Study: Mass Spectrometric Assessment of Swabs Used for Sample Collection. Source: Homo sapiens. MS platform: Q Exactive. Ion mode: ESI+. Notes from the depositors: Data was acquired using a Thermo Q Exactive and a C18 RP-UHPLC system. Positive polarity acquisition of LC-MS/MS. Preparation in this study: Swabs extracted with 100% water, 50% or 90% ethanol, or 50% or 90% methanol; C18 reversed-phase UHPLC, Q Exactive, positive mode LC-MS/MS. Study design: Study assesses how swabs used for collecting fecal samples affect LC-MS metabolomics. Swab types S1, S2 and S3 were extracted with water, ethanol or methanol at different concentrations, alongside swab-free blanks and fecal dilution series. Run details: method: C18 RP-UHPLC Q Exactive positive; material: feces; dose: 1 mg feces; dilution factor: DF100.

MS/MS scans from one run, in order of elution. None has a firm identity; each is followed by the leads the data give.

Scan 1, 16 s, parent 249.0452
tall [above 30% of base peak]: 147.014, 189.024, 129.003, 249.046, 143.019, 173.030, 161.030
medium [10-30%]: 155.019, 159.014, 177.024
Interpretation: Neutral losses: C2H4O2 to 189.024.

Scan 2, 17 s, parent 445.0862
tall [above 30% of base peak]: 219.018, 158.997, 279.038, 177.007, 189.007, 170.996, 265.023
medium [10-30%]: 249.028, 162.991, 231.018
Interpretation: Neutral losses: C6H12O6 to 265.023. Formula candidates: C11H27O14P2+ (score 0.10, explains 100%).

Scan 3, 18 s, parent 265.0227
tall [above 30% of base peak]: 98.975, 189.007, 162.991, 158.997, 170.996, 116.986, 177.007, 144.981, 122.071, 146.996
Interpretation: Likely calcium adduct ion: CaC7H13O8+. Confidence 0.97.

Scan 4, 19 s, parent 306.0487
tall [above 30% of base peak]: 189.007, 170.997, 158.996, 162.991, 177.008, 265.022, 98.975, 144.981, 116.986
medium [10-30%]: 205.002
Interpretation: Reads as metal adduct ion. Confidence 0.81.

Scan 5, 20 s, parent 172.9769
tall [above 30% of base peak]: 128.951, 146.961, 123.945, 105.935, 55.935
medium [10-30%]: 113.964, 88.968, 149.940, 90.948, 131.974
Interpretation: Reads as inorganic or metal-containing ion. Confidence 0.80.

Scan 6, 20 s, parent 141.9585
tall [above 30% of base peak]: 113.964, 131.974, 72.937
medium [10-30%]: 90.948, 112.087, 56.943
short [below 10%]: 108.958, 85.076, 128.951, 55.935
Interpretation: Reads as inorganic or metal-containing ion. Confidence 0.80.

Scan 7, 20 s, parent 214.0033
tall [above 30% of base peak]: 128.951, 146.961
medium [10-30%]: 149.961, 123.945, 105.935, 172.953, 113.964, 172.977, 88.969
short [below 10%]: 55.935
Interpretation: Reads as inorganic or metal-containing ion. Confidence 0.80.

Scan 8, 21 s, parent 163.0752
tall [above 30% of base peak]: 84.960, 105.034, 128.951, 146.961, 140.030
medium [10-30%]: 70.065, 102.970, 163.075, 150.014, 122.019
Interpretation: Low-mass fragments fit 70.065 C4H8N+. Often a marker: 70.065 (proline immonium); isomers are possible.

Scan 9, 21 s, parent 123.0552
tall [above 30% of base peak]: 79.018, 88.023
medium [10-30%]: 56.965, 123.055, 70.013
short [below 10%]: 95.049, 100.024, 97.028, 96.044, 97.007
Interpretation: Likely formula C6H6N2O ([M+H]+, ion C6H7N2O+). Some main peaks are unassigned, so the spectrum may be mixed.

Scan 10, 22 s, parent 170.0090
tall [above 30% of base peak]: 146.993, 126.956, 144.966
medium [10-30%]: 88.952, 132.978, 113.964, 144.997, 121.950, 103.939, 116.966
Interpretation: Reads as inorganic or metal-containing ion. Confidence 0.80.

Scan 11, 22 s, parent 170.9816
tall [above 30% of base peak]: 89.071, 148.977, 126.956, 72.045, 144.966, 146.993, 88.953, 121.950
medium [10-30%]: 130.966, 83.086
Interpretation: Reads as inorganic or metal-containing ion. Confidence 0.80.

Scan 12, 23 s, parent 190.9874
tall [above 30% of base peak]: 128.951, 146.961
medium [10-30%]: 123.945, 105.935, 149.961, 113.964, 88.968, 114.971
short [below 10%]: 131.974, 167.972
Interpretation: Reads as inorganic or metal-containing ion. Confidence 0.80.

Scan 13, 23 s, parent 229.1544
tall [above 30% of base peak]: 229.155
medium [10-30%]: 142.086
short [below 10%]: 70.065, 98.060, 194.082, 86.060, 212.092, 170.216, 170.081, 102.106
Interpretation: Likely Tmap, CC(C(=O)N1CCCC1C(=O)[O-])[N+](C)(C)C (C11H21N2O3, [M]+). Confidence 0.74.
Candidates for C11H20N2O3 [M]+, with the chance of each: Tmap, CC(C(=O)N1CCCC1C(=O)[O-])[N+](C)(C)C 74%; not listed 26%
Peak formulas, by exact mass: 229.155: C11H21N2O3+ precursor; 170.081: C8H12NO3+ (loss of C3H9N); 142.086: C7H12NO2+ (loss of C4H9NO); 98.060: C5H8NO+ (loss of C6H13NO2); 86.060: C4H8NO+ (loss of C7H13NO2); 70.065: C4H8N+ pyrrolinium (proline/pyrrolidine immonium)

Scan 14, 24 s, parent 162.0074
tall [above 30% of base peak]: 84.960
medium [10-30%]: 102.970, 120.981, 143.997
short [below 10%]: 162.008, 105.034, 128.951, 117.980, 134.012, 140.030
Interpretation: Reads as inorganic or metal-containing ion. Confidence 0.80.

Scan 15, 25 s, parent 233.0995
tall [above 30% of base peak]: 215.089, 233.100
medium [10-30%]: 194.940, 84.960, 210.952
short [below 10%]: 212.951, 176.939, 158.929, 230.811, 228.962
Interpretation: Best ion formula, uncertain: C8H18NaO6+. A better scan would help confirm this. Confidence 0.76.
Peak formulas, by exact mass: 233.100: C8H18NaO6+ precursor; 215.089: C8H16NaO5+ (loss of H2O)
